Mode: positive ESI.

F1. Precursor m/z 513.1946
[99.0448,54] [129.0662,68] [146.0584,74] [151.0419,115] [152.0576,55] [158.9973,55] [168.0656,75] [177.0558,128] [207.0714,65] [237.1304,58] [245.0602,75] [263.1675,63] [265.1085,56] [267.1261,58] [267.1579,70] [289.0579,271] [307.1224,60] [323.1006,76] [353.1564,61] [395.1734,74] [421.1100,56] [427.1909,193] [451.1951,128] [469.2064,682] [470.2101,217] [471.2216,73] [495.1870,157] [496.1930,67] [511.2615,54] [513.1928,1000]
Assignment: Mass differences fit H2O to 495.1870, CO2 to 469.2064. Formula: undetermined. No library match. Retention time: 199 s.

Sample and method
Source given for the study: food metagenome
Mass spectrometer: maXis
Material: food and beverage
Method: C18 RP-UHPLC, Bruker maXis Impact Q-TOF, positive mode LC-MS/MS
Extract: ethanol
Title: Global Foodomics dataset 3500
